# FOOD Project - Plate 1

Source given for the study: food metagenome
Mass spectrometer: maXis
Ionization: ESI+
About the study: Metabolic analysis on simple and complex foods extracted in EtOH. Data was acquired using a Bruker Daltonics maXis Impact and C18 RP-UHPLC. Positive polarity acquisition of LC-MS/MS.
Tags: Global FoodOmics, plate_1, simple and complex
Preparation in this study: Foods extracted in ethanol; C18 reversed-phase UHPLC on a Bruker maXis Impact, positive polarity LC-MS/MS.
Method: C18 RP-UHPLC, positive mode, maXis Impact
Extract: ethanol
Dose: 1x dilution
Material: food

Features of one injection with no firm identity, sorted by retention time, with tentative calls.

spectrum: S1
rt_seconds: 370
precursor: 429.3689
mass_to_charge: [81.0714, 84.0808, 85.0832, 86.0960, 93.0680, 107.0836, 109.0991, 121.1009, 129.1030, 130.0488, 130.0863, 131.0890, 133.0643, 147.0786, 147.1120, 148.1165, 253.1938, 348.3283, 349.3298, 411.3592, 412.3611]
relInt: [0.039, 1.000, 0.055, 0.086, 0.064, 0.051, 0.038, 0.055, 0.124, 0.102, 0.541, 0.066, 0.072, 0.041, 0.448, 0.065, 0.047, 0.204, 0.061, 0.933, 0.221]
assignment: [null, "C5H10N+", null, "C5H12N+", null, null, null, "C9H13+", "C6H13N2O+", null, "C6H12NO2+", null, "C9H9O+", null, "C6H15N2O2+", null, null, null, null, "C24H47N2O3+ loss of H2O", null]
Tentatively 6-amino-2-(12-hydroxyoctadecanoylamino)hexanoic acid, CCCCCCC(O)CCCCCCCCCCC(=O)NC(CCCCN)C(=O)O or a related isomer (C24H48N2O4, [M+H]+). Likely class: Carboxylic acids and derivatives.
Candidates for C24H48N2O4 [M+H]+, with the chance of each: 6-amino-2-(12-hydroxyoctadecanoylamino)hexanoic acid, CCCCCCC(O)CCCCCCCCCCC(=O)NC(CCCCN)C(=O)O (0.26); CCCCCCC(O)CCCCCCCCCCC(=O)NCCCCC(N)C(=O)O (in silico) (0.03); other (0.71)

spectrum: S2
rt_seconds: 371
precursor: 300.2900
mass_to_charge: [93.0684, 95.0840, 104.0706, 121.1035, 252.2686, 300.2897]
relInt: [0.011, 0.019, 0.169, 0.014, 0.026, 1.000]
assignment: [null, null, "C4H10NO2+ loss of C14H28", null, "C17H34N+ loss of CH4O2", "C18H38NO2+ (precursor)"]
Likely formula C18H37NO2 ([M+H]+, ion C18H38NO2+).

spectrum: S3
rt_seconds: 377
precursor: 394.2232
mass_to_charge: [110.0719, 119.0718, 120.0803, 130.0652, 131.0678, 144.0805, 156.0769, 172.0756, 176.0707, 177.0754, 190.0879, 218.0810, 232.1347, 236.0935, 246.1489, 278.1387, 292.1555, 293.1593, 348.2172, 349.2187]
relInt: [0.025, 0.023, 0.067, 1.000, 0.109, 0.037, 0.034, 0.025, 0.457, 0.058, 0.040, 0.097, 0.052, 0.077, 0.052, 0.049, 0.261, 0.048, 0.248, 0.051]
Reads as metal adduct ion.

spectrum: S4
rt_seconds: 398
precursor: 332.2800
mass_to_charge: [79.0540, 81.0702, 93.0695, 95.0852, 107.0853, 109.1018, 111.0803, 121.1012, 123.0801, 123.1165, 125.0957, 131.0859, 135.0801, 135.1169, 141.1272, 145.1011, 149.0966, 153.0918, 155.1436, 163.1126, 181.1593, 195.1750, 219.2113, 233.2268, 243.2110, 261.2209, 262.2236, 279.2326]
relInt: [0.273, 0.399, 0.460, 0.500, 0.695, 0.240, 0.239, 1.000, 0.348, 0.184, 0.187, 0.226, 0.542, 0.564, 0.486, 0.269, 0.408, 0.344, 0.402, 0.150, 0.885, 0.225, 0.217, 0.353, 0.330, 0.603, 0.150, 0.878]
assignment: ["C6H7+", "C6H9+", "C7H9+", "C7H11+", "C8H11+", "C8H13+", "C7H11O+", "C9H13+", "C8H11O+", "C9H15+", "C8H13O+", "C10H11+", "C9H11O+ loss of C9H27NO3", "C10H15+ loss of C8H23NO4", "C9H17O+ loss of C9H21NO3", "C11H13+ loss of C7H25NO4", "C10H13O+ loss of C8H25NO3", "C9H13O2+ loss of C9H25NO2", "C10H19O+ loss of C8H19NO3", "C11H15O+ loss of C7H23NO3", "C12H21O+ loss of C6H17NO3", null, "C16H27+ loss of C2H11NO4", "C17H29+ loss of CH9NO4", "C18H27+ loss of H11NO4", "C18H29O+ loss of H9NO3", null, "C18H31O2+ loss of 2 H2O + NH3"]
Best ion formula, uncertain: C18H38NO4+.

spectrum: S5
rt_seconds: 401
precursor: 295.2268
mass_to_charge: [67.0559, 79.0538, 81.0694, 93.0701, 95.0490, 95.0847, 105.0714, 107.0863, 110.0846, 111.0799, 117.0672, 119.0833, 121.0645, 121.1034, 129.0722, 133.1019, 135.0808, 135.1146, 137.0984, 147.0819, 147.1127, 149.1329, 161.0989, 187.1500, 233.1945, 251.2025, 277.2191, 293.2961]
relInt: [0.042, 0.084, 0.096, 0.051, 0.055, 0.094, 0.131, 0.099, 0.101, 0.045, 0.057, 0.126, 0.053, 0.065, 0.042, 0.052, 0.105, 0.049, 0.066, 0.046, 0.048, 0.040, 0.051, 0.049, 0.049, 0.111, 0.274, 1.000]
Ion formula C18H31O3+; adduct and structure open. A better scan would help confirm this. Much of the strong signal is not assigned to this ion.

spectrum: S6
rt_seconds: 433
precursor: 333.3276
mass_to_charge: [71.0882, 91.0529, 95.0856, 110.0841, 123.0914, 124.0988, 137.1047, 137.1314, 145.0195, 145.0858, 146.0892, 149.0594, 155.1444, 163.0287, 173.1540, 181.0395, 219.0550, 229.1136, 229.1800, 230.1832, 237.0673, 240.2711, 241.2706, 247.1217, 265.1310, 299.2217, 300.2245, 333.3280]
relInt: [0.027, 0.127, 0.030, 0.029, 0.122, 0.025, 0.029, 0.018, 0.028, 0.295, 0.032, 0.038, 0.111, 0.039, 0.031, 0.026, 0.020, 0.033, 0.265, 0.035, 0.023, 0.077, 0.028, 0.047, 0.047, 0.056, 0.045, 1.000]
Fragments with one fitting formula: 123.0914 C7H11N2+, 95.0856 C7H11+. No formula scored well. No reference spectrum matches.

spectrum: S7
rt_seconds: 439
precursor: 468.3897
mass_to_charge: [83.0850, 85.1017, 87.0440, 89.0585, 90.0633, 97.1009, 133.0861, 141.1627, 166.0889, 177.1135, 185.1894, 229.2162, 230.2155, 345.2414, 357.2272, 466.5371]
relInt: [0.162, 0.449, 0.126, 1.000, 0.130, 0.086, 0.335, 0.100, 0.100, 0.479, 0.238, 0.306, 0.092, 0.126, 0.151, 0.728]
Likely formula C24H50O7 ([M+NH4]+, ion C24H54NO7+).

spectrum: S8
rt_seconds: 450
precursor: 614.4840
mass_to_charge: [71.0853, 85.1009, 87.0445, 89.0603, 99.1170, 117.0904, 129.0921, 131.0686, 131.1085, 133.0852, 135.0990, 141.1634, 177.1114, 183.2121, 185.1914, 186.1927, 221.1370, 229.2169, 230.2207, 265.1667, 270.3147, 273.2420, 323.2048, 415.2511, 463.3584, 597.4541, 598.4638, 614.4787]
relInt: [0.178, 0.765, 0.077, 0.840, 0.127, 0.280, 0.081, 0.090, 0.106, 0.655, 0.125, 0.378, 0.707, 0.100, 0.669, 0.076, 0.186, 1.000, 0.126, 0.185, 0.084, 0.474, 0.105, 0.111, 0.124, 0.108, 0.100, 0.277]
assignment: ["C5H11+", "C6H13+", "C4H7O2+", "C4H9O2+", "C7H15+", "C6H13O2+", null, null, null, "C6H13O3+", null, "C10H21+", "C8H17O4+", null, null, null, null, "C14H29O2+", null, "C15H23NO3+•", "C18H40N+", "C16H33O3+", null, null, null, null, null, "C31H68NO10+ (precursor)"]
Likely formula C31H64O10 ([M+NH4]+, ion C31H68NO10+). Likely class: Organooxygen compounds.
Candidates for C31H64O10 [M+NH4]+, with the chance of each: CCCCCCCCCCOCCOCCOCCOCCOCCOCCOCCOCCOCCOC(C)C (0.18); other (0.82)

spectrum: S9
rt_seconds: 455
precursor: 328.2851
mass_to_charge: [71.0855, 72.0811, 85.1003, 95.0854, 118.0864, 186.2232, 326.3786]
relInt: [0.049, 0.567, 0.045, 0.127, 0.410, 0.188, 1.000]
Likely formula C19H37NO3 ([M+H]+, ion C19H38NO3+).

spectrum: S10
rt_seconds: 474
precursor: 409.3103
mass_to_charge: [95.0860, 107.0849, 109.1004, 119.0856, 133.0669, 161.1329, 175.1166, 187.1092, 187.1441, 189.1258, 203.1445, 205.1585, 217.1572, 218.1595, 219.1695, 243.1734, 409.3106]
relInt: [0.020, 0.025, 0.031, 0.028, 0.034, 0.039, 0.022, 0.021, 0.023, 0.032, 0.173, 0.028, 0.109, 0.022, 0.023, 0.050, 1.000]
Best ion formula, uncertain: C28H41O2+.

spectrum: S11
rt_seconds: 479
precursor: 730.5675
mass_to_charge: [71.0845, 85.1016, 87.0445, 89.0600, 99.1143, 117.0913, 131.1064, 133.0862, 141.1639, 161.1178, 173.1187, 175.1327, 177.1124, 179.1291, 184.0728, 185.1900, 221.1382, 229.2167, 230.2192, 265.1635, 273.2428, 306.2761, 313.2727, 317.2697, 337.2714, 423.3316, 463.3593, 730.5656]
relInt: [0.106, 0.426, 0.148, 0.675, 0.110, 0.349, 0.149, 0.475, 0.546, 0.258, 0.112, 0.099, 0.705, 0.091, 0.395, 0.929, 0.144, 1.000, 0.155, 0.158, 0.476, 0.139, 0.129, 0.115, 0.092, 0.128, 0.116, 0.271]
Fragments with one fitting formula: 161.1178 C8H17O3+, 141.1639 C10H21+, 133.0862 C6H13O3+, 131.1064 C7H15O2+, 117.0913 C6H13O2+, 89.0600 C4H9O2+, 87.0445 C4H7O2+, 85.1016 C6H13+. Commonly read as 133.0862 (polyethylene glycol unit), 89.0600 (polyethylene glycol unit), though other structures fit. No formula scored well. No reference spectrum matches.

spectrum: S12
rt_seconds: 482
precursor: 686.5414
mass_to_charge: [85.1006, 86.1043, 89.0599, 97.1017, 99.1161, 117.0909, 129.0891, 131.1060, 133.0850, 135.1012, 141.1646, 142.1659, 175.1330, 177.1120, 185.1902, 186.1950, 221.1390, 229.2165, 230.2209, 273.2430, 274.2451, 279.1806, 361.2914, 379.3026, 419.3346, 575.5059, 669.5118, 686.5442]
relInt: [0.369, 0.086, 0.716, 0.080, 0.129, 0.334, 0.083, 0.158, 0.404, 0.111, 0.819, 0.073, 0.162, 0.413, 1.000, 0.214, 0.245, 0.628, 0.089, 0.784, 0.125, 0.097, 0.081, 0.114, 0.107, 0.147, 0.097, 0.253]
assignment: ["C6H13+", null, "C4H9O2+", "C7H13+", "C7H15+", "C6H13O2+", null, "C7H15O2+", null, "C6H15O3+", "C10H21+", null, "C9H19O3+", "C8H17O4+", "C12H25O+", null, "C10H21O5+", "C14H29O2+", null, "C16H33O3+", null, "C13H27O6+", null, null, null, null, null, "C35H76NO11+ (precursor)"]
Tentatively CCCCCCCCCCOCCOCCOCCOCCOCCOCCOCCOCCOCCOCCOCCCCC or a related isomer (C35H72O11, [M+NH4]+). Likely class: Organooxygen compounds.
Candidates for C35H72O11 [M+NH4]+, with the chance of each: CCCCCCCCCCOCCOCCOCCOCCOCCOCCOCCOCCOCCOCCOCC(C)CC (0.30); CCCCCCCCCCOCCOCCOCCOCCOCCOCCOCCOCCOCCOCCOCCCCC (0.29); other (0.41)

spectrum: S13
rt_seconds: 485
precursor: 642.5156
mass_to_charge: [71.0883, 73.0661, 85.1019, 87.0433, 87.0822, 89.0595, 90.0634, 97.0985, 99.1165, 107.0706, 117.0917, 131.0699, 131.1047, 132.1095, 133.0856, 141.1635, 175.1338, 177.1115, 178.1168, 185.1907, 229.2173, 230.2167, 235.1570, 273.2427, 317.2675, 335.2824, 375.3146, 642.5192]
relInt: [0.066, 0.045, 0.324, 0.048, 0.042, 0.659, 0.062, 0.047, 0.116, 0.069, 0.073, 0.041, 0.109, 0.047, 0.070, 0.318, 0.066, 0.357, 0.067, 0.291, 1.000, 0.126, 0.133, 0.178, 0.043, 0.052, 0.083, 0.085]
assignment: [null, null, "C6H13+", "C4H7O2+", null, "C4H9O2+", null, null, "C7H15+", "C4H11O3+", "C6H13O2+", "C6H11O3+", null, null, "C6H13O3+", "C10H21+", "C9H19O3+", "C8H17O4+", null, "C12H25O+", "C14H29O2+", null, "C14H21NO2+•", "C16H33O3+", null, null, null, "C33H72NO10+ (precursor)"]
Likely formula C33H68O10 ([M+NH4]+, ion C33H72NO10+).
Candidates for C33H68O10 [M+NH4]+, with the chance of each: CCCCCCCCCCOCCOCCOCCOCCOCCOCCOCCOCCOCCOCCCCC (0.10); CCCCCCCCCCOCCOCCOCCOCCOCCOCCOCCOCCOCCOCC(C)CC (0.06); other (0.84)
